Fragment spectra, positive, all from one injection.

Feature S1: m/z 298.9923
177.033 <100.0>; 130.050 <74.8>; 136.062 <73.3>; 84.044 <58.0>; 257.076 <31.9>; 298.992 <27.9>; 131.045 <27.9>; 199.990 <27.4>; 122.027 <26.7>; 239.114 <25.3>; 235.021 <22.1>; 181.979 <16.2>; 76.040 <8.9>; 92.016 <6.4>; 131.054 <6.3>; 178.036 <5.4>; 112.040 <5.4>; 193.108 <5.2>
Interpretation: Small ions: 84.044 C4H6NO+, 76.040 C2H6NO2+. Commonly read as 84.044 (glutamate or glutamine fragment), though other structures fit. No formula scored well. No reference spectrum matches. RT = 0.3 min

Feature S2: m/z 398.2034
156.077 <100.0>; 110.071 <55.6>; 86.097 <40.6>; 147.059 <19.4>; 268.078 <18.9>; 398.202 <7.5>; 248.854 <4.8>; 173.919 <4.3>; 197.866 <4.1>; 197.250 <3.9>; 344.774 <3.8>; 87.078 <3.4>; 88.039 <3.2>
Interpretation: Tentatively CC(C)CC(NC(=O)C(N)CCC(=O)O)C(=O)NC(Cc1cnc[nH]1)C(=O)O or a related isomer (C17H27N5O6, [M+H]+). Confidence 0.51. RT = 0.5 min.
Peak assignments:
- 86.097 C5H12N+
- 110.071 C5H8N3+
- 156.077 C6H10N3O2+
- 398.202 C17H28N5O6+ precursor

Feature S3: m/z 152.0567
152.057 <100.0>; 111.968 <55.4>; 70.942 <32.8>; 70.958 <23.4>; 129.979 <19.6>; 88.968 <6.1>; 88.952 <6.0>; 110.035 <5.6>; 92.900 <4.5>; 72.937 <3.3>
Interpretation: Reads as inorganic or metal-containing ion. Confidence 0.80. RT = 1.0 min

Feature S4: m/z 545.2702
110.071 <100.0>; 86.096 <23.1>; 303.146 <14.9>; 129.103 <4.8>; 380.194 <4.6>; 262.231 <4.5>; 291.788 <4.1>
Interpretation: C26H37N6O7+; most likely C26H36N6O7 as [M+H]+. No structure assigned. Confidence 0.88. RT = 3.1 min.
Peak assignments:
- 86.096 C5H12N+
- 110.071 C5H8N3+
- 129.103 C6H13N2O+
- 303.146 C15H19N4O3+
- 380.194 C17H26N5O5+ (C9H11NO2 lost)

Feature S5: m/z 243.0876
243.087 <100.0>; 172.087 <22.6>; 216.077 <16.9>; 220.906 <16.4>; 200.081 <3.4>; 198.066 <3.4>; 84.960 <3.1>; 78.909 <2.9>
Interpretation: Likely lumichrome, Cc1cc2nc3[nH]c(=O)[nH]c(=O)c3nc2cc1C (C12H10N4O2, [M+H]+). Confidence 0.73. RT = 3.2 min.
Peak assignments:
- 172.087 C10H10N3+ (C2HNO2 lost)
- 198.066 C11H8N3O+ (CH3NO lost)
- 200.081 C11H10N3O+ (HNCO lost)
- 216.077 C11H10N3O2+ (HCN lost)
- 243.087 C12H11N4O2+ precursor
Chance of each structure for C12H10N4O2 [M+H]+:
- lumichrome, Cc1cc2nc3[nH]c(=O)[nH]c(=O)c3nc2cc1C, p=73%
- Cc1cc(C)c2nc3c(=O)[nH][nH]c(=O)c3nc2c1, p=3%
- other, p=24%

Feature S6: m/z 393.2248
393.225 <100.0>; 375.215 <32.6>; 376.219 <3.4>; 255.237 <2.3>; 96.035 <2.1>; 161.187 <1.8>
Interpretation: C20H34NaO6+; most likely C20H34O6 as [M+Na]+. No structure assigned. Confidence 0.77. RT = 3.9 min.
Peak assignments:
- 375.215 C20H32NaO5+ (H2O lost)
- 393.225 C20H34NaO6+ precursor
Chance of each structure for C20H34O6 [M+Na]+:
- 6-keto-PGF1a, CCCCCC(O)C=CC1C(O)CC(O)C1CC(=O)CCCCC(=O)O, p=38%
- CCCCCC(O)C=CC1OC(C(O)CC=CCCCC(=O)O)CC1O, p=11%
- CC1(O)CC23CC1CCC2C(C)(O)C1CC(O)C(C)(C)C1(O)C(O)C3O, p=8%
- other, p=43%

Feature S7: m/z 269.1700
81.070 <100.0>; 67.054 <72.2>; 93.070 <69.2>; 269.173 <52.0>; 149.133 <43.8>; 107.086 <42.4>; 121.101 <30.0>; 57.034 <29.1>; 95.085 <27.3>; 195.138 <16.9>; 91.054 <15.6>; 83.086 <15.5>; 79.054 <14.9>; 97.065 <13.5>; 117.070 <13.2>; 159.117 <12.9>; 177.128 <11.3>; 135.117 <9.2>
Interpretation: Small ions: 149.133 C11H17+, 135.117 C10H15+, 121.101 C9H13+, 107.086 C8H11+, 97.065 C6H9O+, 95.085 C7H11+, 93.070 C7H9+, 91.054 C7H7+, 83.086 C6H11+, 81.070 C6H9+, 79.054 C6H7+, 67.054 C5H7+, 57.034 C3H5O+. Commonly read as 91.054 (benzyl or tropylium), though other structures fit. No formula scored well. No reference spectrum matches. RT = 4.1 min

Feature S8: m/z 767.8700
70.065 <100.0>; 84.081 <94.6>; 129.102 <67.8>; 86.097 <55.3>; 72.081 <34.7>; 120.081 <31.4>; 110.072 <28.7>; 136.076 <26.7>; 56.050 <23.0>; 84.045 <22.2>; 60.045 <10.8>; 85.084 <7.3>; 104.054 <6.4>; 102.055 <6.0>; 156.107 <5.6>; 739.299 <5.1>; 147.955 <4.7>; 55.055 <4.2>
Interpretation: Small ions: 136.076 C8H10NO+, 129.102 C6H13N2O+, 120.081 C8H10N+, 110.072 C5H8N3+, 102.055 C4H8NO2+, 86.097 C5H12N+, 84.081 C5H10N+, 84.045 C4H6NO+, 72.081 C4H10N+, 70.065 C4H8N+, 60.045 C2H6NO+. Commonly read as 136.076 (tyrosine immonium), 120.081 (phenylalanine immonium), 110.072 (histidine immonium), though other structures fit. No formula scored well. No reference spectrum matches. RT = 4.2 min

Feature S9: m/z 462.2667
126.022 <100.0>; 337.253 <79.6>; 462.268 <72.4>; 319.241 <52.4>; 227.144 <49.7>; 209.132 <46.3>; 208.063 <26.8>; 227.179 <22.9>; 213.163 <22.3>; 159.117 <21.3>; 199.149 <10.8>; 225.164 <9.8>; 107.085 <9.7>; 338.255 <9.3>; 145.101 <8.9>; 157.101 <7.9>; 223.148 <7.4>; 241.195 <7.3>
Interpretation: Best ion formula, uncertain: C26H40NO4S+. Confidence 0.64. RT = 4.3 min.
Peak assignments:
- 107.085 C8H11+
- 126.022 C2H8NO3S+
- 145.101 C11H13+
- 157.101 C12H13+
- 159.117 C12H15+
- 199.149 C15H19+
- 208.063 C7H14NO4S+
- 209.132 C16H17+
- 213.163 C16H21+
- 223.148 C17H19+
- 225.164 C17H21+
- 227.144 C16H19O+
- 227.179 C17H23+
- 241.195 C18H25+
- 319.241 C24H31+ (C2H9NO4S lost)
- 337.253 C24H33O+ (C2H7NO3S lost)
- 462.268 C26H40NO4S+ precursor

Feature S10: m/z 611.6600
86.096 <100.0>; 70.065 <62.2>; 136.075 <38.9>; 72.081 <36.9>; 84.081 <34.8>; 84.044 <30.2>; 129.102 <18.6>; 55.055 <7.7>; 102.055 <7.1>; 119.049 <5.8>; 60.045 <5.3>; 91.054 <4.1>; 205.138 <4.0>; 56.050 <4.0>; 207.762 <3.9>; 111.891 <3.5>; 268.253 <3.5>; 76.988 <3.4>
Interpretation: Small ions: 136.075 C8H10NO+, 129.102 C6H13N2O+, 102.055 C4H8NO2+, 86.096 C5H12N+, 84.081 C5H10N+, 84.044 C4H6NO+, 72.081 C4H10N+, 70.065 C4H8N+, 60.045 C2H6NO+, 55.055 C4H7+. Commonly read as 136.075 (tyrosine immonium), 86.096 (leucine or isoleucine immonium), 84.081 (lysine or pipecolate immonium), though other structures fit. No formula scored well. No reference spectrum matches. RT = 4.3 min

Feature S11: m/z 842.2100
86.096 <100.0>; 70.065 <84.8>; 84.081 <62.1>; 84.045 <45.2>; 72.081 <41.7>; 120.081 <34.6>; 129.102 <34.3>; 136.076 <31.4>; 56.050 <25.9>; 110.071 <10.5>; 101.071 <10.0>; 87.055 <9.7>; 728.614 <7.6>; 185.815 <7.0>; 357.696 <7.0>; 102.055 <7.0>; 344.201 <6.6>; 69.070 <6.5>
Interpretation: Small ions: 136.076 C8H10NO+, 129.102 C6H13N2O+, 120.081 C8H10N+, 110.071 C5H8N3+, 102.055 C4H8NO2+, 101.071 C4H9N2O+, 87.055 C3H7N2O+, 86.096 C5H12N+, 84.081 C5H10N+, 84.045 C4H6NO+, 72.081 C4H10N+, 70.065 C4H8N+, 69.070 C5H9+, 56.050 C3H6N+. Commonly read as 136.076 (tyrosine immonium), 120.081 (phenylalanine immonium), 86.096 (leucine or isoleucine immonium), though other structures fit. No formula scored well. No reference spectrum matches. RT = 4.6 min

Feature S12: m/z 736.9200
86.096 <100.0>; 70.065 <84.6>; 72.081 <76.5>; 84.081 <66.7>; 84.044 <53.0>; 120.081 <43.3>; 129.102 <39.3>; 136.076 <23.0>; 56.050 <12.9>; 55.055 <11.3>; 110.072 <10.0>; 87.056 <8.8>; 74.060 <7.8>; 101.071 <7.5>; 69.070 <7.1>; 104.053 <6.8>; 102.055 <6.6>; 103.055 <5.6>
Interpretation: Small ions: 129.102 C6H13N2O+, 120.081 C8H10N+, 103.055 C8H7+, 102.055 C4H8NO2+, 101.071 C4H9N2O+, 87.056 C3H7N2O+, 86.096 C5H12N+, 84.081 C5H10N+, 84.044 C4H6NO+, 74.060 C3H8NO+, 72.081 C4H10N+, 70.065 C4H8N+, 69.070 C5H9+, 56.050 C3H6N+, 55.055 C4H7+. Commonly read as 120.081 (phenylalanine immonium), 86.096 (leucine or isoleucine immonium), 84.081 (lysine or pipecolate immonium), though other structures fit. No formula scored well. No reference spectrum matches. RT = 4.6 min

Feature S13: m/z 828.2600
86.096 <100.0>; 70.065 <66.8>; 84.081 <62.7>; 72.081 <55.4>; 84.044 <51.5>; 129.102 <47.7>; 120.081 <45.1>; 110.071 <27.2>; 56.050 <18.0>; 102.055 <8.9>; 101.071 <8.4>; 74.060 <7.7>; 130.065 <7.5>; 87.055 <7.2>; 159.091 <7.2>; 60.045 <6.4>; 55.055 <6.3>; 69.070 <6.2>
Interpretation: Small ions: 159.091 C10H11N2+, 130.065 C9H8N+, 129.102 C6H13N2O+, 120.081 C8H10N+, 110.071 C5H8N3+, 102.055 C4H8NO2+, 101.071 C4H9N2O+, 87.055 C3H7N2O+, 86.096 C5H12N+, 84.081 C5H10N+, 84.044 C4H6NO+, 74.060 C3H8NO+, 72.081 C4H10N+, 70.065 C4H8N+, 69.070 C5H9+, 60.045 C2H6NO+, 55.055 C4H7+. Commonly read as 120.081 (phenylalanine immonium), 110.071 (histidine immonium), 86.096 (leucine or isoleucine immonium), though other structures fit. No formula scored well. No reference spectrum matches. RT = 4.7 min

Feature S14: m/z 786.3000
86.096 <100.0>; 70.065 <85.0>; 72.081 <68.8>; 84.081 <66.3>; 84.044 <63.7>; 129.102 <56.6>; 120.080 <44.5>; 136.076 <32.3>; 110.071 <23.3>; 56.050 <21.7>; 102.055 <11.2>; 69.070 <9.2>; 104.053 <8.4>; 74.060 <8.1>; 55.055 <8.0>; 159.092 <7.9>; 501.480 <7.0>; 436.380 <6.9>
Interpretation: Small ions: 159.092 C10H11N2+, 136.076 C8H10NO+, 129.102 C6H13N2O+, 120.080 C8H10N+, 110.071 C5H8N3+, 102.055 C4H8NO2+, 86.096 C5H12N+, 84.081 C5H10N+, 84.044 C4H6NO+, 74.060 C3H8NO+, 72.081 C4H10N+, 70.065 C4H8N+, 69.070 C5H9+, 56.050 C3H6N+, 55.055 C4H7+. Commonly read as 136.076 (tyrosine immonium), 120.080 (phenylalanine immonium), 110.071 (histidine immonium), though other structures fit. No formula scored well. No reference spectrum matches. RT = 4.7 min

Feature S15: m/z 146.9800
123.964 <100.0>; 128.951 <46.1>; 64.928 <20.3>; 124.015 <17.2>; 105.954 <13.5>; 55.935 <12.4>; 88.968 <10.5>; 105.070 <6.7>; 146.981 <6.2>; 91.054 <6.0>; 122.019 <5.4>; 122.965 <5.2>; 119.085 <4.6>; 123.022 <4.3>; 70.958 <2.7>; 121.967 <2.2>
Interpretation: Reads as inorganic or metal-containing ion. Confidence 0.80. RT = 4.8 min

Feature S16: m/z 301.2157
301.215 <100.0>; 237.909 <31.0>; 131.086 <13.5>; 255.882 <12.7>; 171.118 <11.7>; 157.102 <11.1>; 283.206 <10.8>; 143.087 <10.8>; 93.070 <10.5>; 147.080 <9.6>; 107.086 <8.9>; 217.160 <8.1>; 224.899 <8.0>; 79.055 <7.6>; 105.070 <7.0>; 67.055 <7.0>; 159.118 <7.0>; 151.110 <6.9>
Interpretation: Best ion formula, uncertain: C20H29O2+. Confidence 0.81. RT = 4.8 min.
Peak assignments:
- 67.055 C5H7+
- 79.055 C6H7+
- 93.070 C7H9+
- 105.070 C8H9+ (C12H20O2 lost)
- 107.086 C8H11+ (C12H18O2 lost)
- 131.086 C10H11+ (C10H18O2 lost)
- 147.080 C10H11O+ (C10H18O lost)
- 157.102 C12H13+ (C8H16O2 lost)
- 171.118 C13H15+ (C7H14O2 lost)
- 283.206 C20H27O+ (H2O lost)
- 301.215 C20H29O2+ precursor

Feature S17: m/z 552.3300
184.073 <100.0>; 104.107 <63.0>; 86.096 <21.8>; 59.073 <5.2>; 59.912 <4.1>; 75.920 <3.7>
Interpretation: A weak lead: LPC 18:2;O2, C26H50NO9P, [M+H]+. Confidence 0.91. RT = 5.2 min.
Peak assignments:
- 86.096 C5H12N+
- 104.107 C5H14NO+
- 184.073 C5H15NO4P+

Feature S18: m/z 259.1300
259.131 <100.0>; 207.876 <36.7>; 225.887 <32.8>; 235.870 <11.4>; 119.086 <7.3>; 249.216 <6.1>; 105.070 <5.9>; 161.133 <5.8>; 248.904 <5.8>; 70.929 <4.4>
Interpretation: Reads as inorganic or metal-containing ion. Confidence 0.80. RT = 5.2 min

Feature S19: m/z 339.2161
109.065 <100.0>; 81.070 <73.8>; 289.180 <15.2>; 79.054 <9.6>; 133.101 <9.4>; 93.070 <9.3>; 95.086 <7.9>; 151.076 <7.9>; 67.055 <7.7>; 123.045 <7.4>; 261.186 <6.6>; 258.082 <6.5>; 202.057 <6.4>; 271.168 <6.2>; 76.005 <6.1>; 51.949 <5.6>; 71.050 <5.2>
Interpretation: C19H31O5+; most likely C19H30O5 as [M+H]+. No structure assigned. Confidence 0.81. RT = 5.8 min.
Peak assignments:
- 67.055 C5H7+
- 71.050 C4H7O+
- 79.054 C6H7+
- 81.070 C6H9+
- 93.070 C7H9+
- 95.086 C7H11+
- 109.065 C7H9O+
- 123.045 C7H7O2+
- 133.101 C10H13+
- 151.076 C9H11O2+ (C10H20O3 lost)
- 261.186 C17H25O2+ (C2H6O3 lost)
- 289.180 C18H25O3+ (CH6O2 lost)

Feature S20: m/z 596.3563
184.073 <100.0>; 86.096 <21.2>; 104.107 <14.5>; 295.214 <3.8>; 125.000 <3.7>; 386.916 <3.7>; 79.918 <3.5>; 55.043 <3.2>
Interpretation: Probably PC 20:1;O2, C28H54NO10P, as [M+H]+. Confidence 0.80. RT = 6.4 min.
Peak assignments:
- 86.096 C5H12N+
- 104.107 C5H14NO+
- 184.073 C5H15NO4P+

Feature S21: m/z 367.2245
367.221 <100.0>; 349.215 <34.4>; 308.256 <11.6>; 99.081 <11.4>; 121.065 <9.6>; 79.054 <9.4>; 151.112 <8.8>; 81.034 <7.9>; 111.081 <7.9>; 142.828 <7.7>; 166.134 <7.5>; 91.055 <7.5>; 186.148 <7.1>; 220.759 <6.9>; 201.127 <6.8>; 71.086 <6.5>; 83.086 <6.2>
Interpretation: Neutral losses: H2O to 349.215. Small ions: 166.134 C9H16N3+, 151.112 C10H15O+, 121.065 C8H9O+, 99.081 C6H11O+, 91.055 C7H7+, 81.034 C5H5O+, 79.054 C6H7+, 71.086 C5H11+. Commonly read as 91.055 (benzyl or tropylium), though other structures fit. No formula scored well. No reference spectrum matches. RT = 6.5 min

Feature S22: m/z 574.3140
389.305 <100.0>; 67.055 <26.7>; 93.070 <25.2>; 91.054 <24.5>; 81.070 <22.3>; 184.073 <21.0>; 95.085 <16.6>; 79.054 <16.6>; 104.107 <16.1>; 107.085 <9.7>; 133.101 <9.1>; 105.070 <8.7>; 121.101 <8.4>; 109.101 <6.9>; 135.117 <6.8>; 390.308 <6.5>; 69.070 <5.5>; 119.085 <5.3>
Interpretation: A weak lead: LPS 22:4, C28H48NO9P, [M+H]+. Confidence 0.61. RT = 6.5 min.
Peak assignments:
- 67.055 C5H7+
- 69.070 C5H9+
- 79.054 C6H7+
- 81.070 C6H9+
- 91.054 C7H7+
- 93.070 C7H9+
- 95.085 C7H11+
- 104.107 C5H14NO+
- 105.070 C8H9+
- 107.085 C8H11+
- 109.101 C8H13+
- 119.085 C9H11+
- 121.101 C9H13+
- 133.101 C10H13+
- 135.117 C10H15+
- 184.073 C5H15NO4P+
- 389.305 C25H41O3+ (C3H8NO6P lost)

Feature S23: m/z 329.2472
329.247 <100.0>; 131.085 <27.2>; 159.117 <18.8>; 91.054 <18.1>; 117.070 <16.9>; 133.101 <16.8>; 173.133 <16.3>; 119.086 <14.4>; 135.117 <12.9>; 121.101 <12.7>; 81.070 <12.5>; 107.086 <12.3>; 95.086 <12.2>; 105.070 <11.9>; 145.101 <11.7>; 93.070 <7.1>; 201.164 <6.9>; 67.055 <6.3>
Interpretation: Probably FA 22:5;O, C22H34O3, as [M+H-H2O]+. Confidence 0.83. RT = 6.6 min.
Peak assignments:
- 67.055 C5H7+
- 81.070 C6H9+
- 91.054 C7H7+
- 93.070 C7H9+
- 95.086 C7H11+
- 105.070 C8H9+
- 107.086 C8H11+
- 117.070 C9H9+
- 119.086 C9H11+
- 121.101 C9H13+
- 131.085 C10H11+ (C12H22O2 lost)
- 133.101 C10H13+ (C12H20O2 lost)
- 135.117 C10H15+ (C12H18O2 lost)
- 145.101 C11H13+ (C11H20O2 lost)
- 159.117 C12H15+ (C10H18O2 lost)
- 173.133 C13H17+ (C9H16O2 lost)
- 201.164 C15H21+ (C7H12O2 lost)
- 329.247 C22H33O2+ precursor

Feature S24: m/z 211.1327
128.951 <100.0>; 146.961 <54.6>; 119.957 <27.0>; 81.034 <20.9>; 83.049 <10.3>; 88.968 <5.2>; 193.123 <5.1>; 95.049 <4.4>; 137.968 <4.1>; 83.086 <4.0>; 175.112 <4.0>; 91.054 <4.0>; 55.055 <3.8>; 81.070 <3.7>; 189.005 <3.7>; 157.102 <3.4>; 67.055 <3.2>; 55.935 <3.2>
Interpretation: C12H19O3+; most likely C12H18O3 as [M+H]+. No structure assigned. Much of the strong signal is not assigned to this ion. RT = 6.7 min

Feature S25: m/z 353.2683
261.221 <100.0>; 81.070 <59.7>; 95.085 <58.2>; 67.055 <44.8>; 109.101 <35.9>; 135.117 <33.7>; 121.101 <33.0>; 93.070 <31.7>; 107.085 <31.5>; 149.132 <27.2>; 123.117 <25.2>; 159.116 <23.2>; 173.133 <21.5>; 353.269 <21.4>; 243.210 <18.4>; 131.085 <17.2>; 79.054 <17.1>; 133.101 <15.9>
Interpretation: A weak lead: MG 18:3, C21H36O4, [M+H]+. Confidence 0.57. RT = 7.0 min.
Peak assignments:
- 67.055 C5H7+
- 79.054 C6H7+
- 81.070 C6H9+
- 93.070 C7H9+
- 95.085 C7H11+
- 107.085 C8H11+
- 109.101 C8H13+
- 121.101 C9H13+
- 123.117 C9H15+
- 131.085 C10H11+
- 133.101 C10H13+
- 135.117 C10H15+
- 149.132 C11H17+
- 159.116 C12H15+ (C9H22O4 lost)
- 173.133 C13H17+ (C8H20O4 lost)
- 243.210 C18H27+ (C3H10O4 lost)
- 261.221 C18H29O+ (C3H8O3 lost)
- 353.269 C21H37O4+ precursor

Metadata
Sample origin: Mus musculus
Instrument: Q Exactive
Method: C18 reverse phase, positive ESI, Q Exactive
Extract: methanol-water (1:1)
Material: uterus
Sex: female
Title: ABX 3D Mouse Plates 17-21
Accession: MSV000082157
